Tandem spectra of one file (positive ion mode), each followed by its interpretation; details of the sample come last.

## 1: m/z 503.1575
1. 59.0495; 3
2. 87.0441; 5 C4H7O2+
3. 89.0596; 5
4. 99.0440; 4 C5H7O2+
5. 103.0389; 39 C4H7O3+
6. 103.0754; 4 C5H11O2+
7. 133.0860; 3
8. 147.0653; 5 C6H11O4+
9. 274.1225; 8 C19H16NO+
10. 275.1300; 83 C16H20ClN2+
11. 276.1334; 9
12. 295.0754; 3
13. 298.0986; 16 C18H17ClNO+
14. 299.1016; 2
15. 310.0987; 27 C19H17ClNO+ loss of C6H11NO6
16. 311.1016; 2
17. 327.1255; 100 C19H20ClN2O+ loss of C6H8O6
18. 328.1284; 10
19. 503.1582; 11 precursor
-> [M+H]+ of C25H27ClN2O7; a weak lead is O=C(O)C1OC(Oc2cnc3c(c2)CCc2cc(Cl)ccc2C3=C2CCNCC2)C(O)C(O)C1O or something close to it. (p = 0.51). tR 168 s.
Ranked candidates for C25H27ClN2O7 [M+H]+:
  O=C(O)C1OC(Oc2cnc3c(c2)CCc2cc(Cl)ccc2C3=C2CCNCC2)C(O)C(O)C1O (51%)
  other (49%)

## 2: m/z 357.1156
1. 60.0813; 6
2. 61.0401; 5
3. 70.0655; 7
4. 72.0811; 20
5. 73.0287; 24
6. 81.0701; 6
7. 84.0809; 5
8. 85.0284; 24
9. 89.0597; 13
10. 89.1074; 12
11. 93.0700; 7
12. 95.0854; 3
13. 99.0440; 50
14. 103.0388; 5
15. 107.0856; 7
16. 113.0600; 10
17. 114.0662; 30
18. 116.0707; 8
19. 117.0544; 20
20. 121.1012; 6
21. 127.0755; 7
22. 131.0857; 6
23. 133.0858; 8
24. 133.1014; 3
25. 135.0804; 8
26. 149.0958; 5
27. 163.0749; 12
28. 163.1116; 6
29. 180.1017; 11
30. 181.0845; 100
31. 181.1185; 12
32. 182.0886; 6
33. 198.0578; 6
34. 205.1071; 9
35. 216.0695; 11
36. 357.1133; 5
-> Best ion formula, uncertain: C14H22NaO9+. This ion alone may not settle the call. tR 169 s.

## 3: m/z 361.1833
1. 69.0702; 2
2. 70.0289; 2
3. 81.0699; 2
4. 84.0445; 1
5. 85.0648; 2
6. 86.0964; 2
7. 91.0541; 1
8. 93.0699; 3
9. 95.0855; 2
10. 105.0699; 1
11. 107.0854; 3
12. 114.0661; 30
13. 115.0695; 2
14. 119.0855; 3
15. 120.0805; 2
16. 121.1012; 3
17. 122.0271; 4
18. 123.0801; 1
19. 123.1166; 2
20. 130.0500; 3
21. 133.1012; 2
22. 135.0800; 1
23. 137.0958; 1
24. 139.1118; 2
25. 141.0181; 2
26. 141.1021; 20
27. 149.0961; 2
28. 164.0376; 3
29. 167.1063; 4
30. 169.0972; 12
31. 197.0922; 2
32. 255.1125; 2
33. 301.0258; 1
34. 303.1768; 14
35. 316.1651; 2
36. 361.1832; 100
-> Best ion formula, uncertain: C15H30NaO8+. This ion alone may not settle the call. tR 180 s.

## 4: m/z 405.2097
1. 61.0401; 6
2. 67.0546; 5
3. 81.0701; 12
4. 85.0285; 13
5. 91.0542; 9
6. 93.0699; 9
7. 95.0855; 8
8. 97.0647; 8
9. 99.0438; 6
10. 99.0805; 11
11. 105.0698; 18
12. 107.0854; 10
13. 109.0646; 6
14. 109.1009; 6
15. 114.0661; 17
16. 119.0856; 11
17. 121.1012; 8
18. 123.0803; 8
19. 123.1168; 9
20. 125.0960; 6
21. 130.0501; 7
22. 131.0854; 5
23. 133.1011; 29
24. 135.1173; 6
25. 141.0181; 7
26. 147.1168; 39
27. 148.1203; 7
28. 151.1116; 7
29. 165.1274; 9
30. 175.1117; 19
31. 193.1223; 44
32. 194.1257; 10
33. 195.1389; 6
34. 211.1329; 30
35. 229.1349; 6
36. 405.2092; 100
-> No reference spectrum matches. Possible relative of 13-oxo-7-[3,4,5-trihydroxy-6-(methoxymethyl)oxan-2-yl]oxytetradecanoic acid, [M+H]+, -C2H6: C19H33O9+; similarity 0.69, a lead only. Ranked ion formulas (unconfirmed): C19H33O9+ 0.18. Low-mass fragments fit 165.1274 C11H17O+, 151.1116 C10H15O+, 147.1168 C11H15+, 135.1173 C10H15+, 133.1011 C10H13+, 131.0854 C10H11+, 130.0501 C5H8NO3+, 125.0960 C8H13O+, 123.1168 C9H15+, 123.0803 C8H11O+, 121.1012 C9H13+, 119.0856 C9H11+, 114.0661 C4H8N3O+, 109.1009 C8H13+, 109.0646 C7H9O+, 107.0854 C8H11+, 105.0698 C8H9+, 99.0805 C6H11O+, 99.0438 C5H7O2+, 97.0647 C6H9O+, 95.0855 C7H11+, 93.0699 C7H9+, 91.0542 C7H7+, 85.0285 C4H5O2+, 81.0701 C6H9+, 67.0546 C5H7+. tR 181 s.

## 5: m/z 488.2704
1. 59.0497; 6 C3H7O+
2. 61.0398; 6
3. 70.0654; 19
4. 73.0286; 15 C3H5O2+
5. 81.0699; 5 C6H9+
6. 85.0283; 15 C4H5O2+
7. 86.0966; 7
8. 87.0440; 25 C4H7O2+
9. 89.0597; 38 C4H9O2+
10. 99.0441; 37 C5H7O2+
11. 103.0389; 100 C4H7O3+
12. 107.0856; 9 C8H11+
13. 110.0716; 6
14. 113.0596; 22 C6H9O2+
15. 114.0664; 28
16. 117.0545; 18 C5H9O3+
17. 121.0647; 6 C8H9O+
18. 133.0860; 23 C6H13O3+
19. 133.1012; 8 C10H13+
20. 135.0804; 16 C9H11O+
21. 141.0177; 8 C6H5O4+
22. 143.0853; 5 C11H11+
23. 145.1017; 5 C11H13+
24. 163.0753; 7 C10H11O2+
25. 175.1119; 8 C12H15O+
26. 177.1266; 5 C12H17O+
27. 213.1237; 9
28. 217.1224; 21 C14H17O2+
29. 217.1591; 16 C15H21O+
30. 235.1328; 19 C14H19O3+
31. 235.1688; 15 C15H23O2+
32. 253.1420; 7
33. 277.1432; 9
34. 311.1812; 9
35. 313.1619; 71
36. 313.1950; 8
-> Likely formula C20H38O12 ([M+NH4]+, ion C20H42NO12+). Class: Carboxylic acids and derivatives. A better scan would help confirm this. (p = 0.89). tR 181 s.
Ranked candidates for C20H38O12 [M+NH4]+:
  COC(=O)CCOCCOCCOCCOCCOCCOCCOCCOCC(=O)O (20%)
  CC(=O)OCCOCCOCCOCCOCCOCCOCCOCCOCC(=O)O (14%)
  other (66%)

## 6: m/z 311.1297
1. 81.0700; 3
2. 85.0285; 11
3. 93.0699; 3
4. 95.0854; 2
5. 99.0440; 2
6. 107.0490; 4
7. 107.0855; 3
8. 109.1014; 2
9. 114.0662; 2
10. 119.0855; 2
11. 122.0270; 4
12. 130.0499; 2
13. 133.1012; 3
14. 147.1166; 2
15. 157.1013; 2
16. 217.1229; 2
17. 219.1382; 2
18. 229.1226; 2
19. 258.1273; 9
20. 259.1352; 100 C19H17N+•
21. 260.1382; 11
22. 267.0809; 3
23. 275.1287; 2
24. 279.0813; 5
25. 282.1039; 20 C18H17ClN+ loss of CH3N
26. 283.1075; 2
27. 293.1368; 3
28. 294.1037; 34 C19H17ClN+ loss of NH3
29. 295.1075; 3
-> [M+H]+ of C19H19ClN2; best candidate, uncertain: Desloratadine, Clc1ccc2c(c1)CCc1cccnc1C2=C1CCNCC1. (p = 0.51). tR 183 s.
Ranked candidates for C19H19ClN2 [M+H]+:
  Desloratadine, Clc1ccc2c(c1)CCc1cccnc1C2=C1CCNCC1 (51%)
  Clc1ccc2c(n1)C(=C1CCNCC1)c1ccccc1CC2 (20%)
  Clc1ccc2c(c1)CC(=C1CCNCC1)c1ncccc1C2 (10%)
  Clc1ccc2c(c1)CCc1ccncc1C2=C1CCNCC1 (6%)
  other (13%)

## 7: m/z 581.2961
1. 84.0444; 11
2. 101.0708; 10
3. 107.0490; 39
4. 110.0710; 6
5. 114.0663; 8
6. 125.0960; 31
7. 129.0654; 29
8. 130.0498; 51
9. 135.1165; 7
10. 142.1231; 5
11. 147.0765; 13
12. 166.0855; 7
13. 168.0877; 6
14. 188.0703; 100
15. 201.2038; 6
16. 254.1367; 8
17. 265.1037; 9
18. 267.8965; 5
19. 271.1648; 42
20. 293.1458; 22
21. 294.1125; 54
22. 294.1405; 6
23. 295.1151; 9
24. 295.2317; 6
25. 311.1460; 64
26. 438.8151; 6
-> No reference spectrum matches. Formula: undetermined. Low-mass fragments fit 168.0877 C6H10N5O+, 147.0765 C5H11N2O3+, 142.1231 C8H16NO+, 135.1165 C10H15+, 130.0498 C5H8NO3+, 129.0654 C5H9N2O2+, 125.0960 C8H13O+, 114.0663 C4H8N3O+, 110.0710 C5H8N3+, 107.0490 C7H7O+, 101.0708 C4H9N2O+, 84.0444 C4H6NO+. tR 192 s.

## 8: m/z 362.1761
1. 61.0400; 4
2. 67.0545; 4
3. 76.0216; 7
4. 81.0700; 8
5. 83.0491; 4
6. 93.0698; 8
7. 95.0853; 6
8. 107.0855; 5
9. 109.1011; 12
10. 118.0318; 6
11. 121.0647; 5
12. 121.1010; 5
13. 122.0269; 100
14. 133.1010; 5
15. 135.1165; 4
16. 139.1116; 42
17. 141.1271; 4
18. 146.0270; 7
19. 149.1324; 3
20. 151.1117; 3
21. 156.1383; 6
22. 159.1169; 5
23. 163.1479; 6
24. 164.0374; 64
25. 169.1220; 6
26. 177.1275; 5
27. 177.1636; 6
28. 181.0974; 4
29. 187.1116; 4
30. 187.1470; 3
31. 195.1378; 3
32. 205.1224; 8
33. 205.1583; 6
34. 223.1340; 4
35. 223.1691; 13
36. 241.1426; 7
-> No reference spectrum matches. Formula: undetermined. Low-mass fragments fit 169.1220 C10H17O2+, 163.1479 C12H19+, 156.1383 C9H18NO+, 139.1116 C9H15O+, 133.1010 C10H13+, 121.1010 C9H13+, 109.1011 C8H13+, 95.0853 C7H11+, 93.0698 C7H9+, 81.0700 C6H9+. tR 199 s.

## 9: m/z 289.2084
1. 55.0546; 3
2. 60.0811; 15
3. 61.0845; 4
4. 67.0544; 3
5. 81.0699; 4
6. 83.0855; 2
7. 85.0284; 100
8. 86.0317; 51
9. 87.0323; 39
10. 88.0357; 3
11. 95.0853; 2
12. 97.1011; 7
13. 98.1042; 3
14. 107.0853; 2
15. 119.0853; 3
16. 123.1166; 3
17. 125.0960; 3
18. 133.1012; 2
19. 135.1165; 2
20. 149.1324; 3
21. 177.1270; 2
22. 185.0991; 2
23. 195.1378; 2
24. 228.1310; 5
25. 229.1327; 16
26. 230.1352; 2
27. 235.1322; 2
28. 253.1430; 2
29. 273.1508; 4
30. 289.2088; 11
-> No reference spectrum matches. Formula: undetermined. Low-mass fragments fit 85.0284 C4H5O2+, 60.0811 C3H10N+. tR 202 s.

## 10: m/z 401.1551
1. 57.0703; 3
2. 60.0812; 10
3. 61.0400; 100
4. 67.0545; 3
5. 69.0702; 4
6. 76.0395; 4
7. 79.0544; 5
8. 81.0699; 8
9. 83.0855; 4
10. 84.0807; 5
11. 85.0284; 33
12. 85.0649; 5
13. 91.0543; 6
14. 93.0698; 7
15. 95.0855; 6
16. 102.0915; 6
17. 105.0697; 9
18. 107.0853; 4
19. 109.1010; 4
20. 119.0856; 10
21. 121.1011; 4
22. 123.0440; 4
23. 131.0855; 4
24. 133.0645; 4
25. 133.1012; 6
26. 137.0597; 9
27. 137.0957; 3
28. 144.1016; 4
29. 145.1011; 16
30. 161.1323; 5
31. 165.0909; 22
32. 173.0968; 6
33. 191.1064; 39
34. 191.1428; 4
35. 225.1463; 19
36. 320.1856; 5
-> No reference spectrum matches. Ranked ion formulas (unconfirmed): C17H25N2O9+ 0.60. If C17H25N2O9+: fragment formulas: 191.1064 C12H15O2+, 173.0968 C12H13O+, 165.0909 C10H13O2+, 161.1323 C12H17+, 145.1011 C11H13+, 137.0597 C8H9O2+, 133.1012 C10H13+, 123.0440 C7H7O2+, 119.0856 C9H11+, 109.1010 C8H13+, 107.0853 C8H11+, 105.0697 C8H9+, 102.0915 C5H12NO+, 95.0855 C7H11+, 93.0698 C7H9+, 91.0543 C7H7+, 85.0649 C5H9O+, 85.0284 C4H5O2+, 84.0807 C5H10N+, 81.0699 C6H9+, 79.0544 C6H7+, 60.0812 C3H10N+. tR 205 s.

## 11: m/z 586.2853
1. 60.0811; 19 C3H10N+
2. 81.0698; 2
3. 85.0284; 65 C4H5O2+
4. 89.0597; 14 C4H9O2+
5. 123.0440; 30 C7H7O2+
6. 133.0857; 6 C6H13O3+
7. 141.0181; 4 C6H5O4+
8. 144.1018; 4 C7H14NO2+
9. 149.0594; 10 C9H9O2+
10. 163.0749; 12 C10H11O2+
11. 221.1534; 4 C14H21O2+
12. 249.1479; 42 C15H21O3+
13. 267.1590; 4 C15H23O4+
14. 293.1457; 2
15. 315.2320; 2
16. 351.1793; 10 C19H27O6+
17. 410.2535; 100 C22H36NO6+ loss of C6H8O6
18. 411.2574; 11
19. 586.2838; 12 precursor
-> Best ion formula, uncertain: C28H44NO12+. (p = 0.79). tR 207 s.

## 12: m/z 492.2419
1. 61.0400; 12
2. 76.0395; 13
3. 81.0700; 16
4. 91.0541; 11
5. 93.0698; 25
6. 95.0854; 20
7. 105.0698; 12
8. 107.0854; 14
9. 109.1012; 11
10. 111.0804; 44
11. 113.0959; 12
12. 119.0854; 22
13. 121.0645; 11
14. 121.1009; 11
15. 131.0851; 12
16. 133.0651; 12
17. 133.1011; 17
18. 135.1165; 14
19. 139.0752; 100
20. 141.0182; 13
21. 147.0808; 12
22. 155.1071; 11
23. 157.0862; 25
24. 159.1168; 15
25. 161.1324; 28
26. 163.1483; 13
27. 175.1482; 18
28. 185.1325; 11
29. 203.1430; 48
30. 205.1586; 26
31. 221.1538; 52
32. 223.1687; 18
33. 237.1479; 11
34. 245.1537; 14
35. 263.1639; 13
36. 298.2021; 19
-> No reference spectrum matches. Ranked ion formulas (unconfirmed): C22H38NO11+ 0.48. Low-mass fragments fit 163.1483 C12H19+, 161.1324 C12H17+, 159.1168 C12H15+, 157.0862 C8H13O3+, 155.1071 C9H15O2+, 141.0182 C6H5O4+, 135.1165 C10H15+, 133.1011 C10H13+, 131.0851 C10H11+, 121.1009 C9H13+, 121.0645 C8H9O+, 119.0854 C9H11+, 113.0959 C7H13O+, 111.0804 C7H11O+, 109.1012 C8H13+, 107.0854 C8H11+, 105.0698 C8H9+, 95.0854 C7H11+, 93.0698 C7H9+, 91.0541 C7H7+, 81.0700 C6H9+, 76.0395 C2H6NO2+. tR 209 s.

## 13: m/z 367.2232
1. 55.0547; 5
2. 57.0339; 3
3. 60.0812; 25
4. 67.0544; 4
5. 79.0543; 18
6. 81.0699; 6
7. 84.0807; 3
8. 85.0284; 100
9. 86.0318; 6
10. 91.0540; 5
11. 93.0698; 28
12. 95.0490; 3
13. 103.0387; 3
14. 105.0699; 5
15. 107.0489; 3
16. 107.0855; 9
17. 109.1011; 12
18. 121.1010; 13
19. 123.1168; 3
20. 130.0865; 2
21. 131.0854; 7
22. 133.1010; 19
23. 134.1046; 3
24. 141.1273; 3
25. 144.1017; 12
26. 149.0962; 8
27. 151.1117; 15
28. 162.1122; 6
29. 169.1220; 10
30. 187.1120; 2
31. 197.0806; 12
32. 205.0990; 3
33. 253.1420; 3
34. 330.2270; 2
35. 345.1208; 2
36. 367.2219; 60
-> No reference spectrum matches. Ranked ion formulas (unconfirmed): C19H31N2O5+ 0.20. Low-mass fragments fit 169.1220 C10H17O2+, 162.1122 C7H16NO3+, 151.1117 C10H15O+, 149.0962 C10H13O+, 144.1017 C7H14NO2+, 133.1010 C10H13+, 131.0854 C10H11+, 121.1010 C9H13+, 109.1011 C8H13+, 107.0855 C8H11+, 105.0699 C8H9+, 93.0698 C7H9+, 85.0284 C4H5O2+, 81.0699 C6H9+, 79.0543 C6H7+, 60.0812 C3H10N+, 55.0547 C4H7+. tR 219 s.

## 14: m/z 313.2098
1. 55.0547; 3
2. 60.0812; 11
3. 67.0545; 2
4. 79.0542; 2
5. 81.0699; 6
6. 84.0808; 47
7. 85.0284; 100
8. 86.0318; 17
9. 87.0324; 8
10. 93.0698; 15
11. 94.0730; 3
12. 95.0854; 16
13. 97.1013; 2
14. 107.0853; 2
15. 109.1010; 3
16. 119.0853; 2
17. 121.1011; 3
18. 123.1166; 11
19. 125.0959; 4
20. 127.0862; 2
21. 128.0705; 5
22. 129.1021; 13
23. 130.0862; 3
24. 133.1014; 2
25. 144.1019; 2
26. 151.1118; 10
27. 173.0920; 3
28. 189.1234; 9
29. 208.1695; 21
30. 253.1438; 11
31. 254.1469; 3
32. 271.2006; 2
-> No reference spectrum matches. Formula: undetermined. Low-mass fragments fit 129.1021 C6H13N2O+, 95.0854 C7H11+, 93.0698 C7H9+, 85.0284 C4H5O2+, 84.0808 C5H10N+, 81.0699 C6H9+, 60.0812 C3H10N+. tR 223 s.

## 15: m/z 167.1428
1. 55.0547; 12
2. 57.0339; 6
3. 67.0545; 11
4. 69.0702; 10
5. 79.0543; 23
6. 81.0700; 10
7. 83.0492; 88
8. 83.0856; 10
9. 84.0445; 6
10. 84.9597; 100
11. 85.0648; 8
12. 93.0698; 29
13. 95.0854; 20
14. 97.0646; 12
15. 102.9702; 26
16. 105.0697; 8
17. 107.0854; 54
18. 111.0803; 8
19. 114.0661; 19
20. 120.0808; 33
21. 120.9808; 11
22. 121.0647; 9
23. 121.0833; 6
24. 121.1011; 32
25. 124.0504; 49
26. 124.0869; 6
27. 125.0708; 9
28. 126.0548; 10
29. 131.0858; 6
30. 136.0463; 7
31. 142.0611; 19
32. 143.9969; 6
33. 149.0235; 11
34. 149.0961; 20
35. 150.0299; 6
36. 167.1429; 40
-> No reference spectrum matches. Formula: undetermined. Neutral losses: C2H6O to 121.1011. Low-mass fragments fit 124.0869 C6H10N3+, 121.1011 C9H13+, 111.0803 C7H11O+, 107.0854 C8H11+, 97.0646 C6H9O+, 95.0854 C7H11+, 93.0698 C7H9+, 85.0648 C5H9O+, 83.0856 C6H11+, 83.0492 C5H7O+, 81.0700 C6H9+, 79.0543 C6H7+, 69.0702 C5H9+, 67.0545 C5H7+, 57.0339 C3H5O+, 55.0547 C4H7+. tR 225 s.

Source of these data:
Species: Homo sapiens
Mass spectrometer: Q Exactive
Study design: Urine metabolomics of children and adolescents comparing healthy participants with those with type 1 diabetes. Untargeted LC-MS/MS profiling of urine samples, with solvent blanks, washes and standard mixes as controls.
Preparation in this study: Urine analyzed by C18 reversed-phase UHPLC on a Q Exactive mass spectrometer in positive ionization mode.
Material: urine
Method: C18 RP-UHPLC positive mode, Q Exactive
Clinical group: type 1 diabetes
Dataset: SEED Grants - - Urine
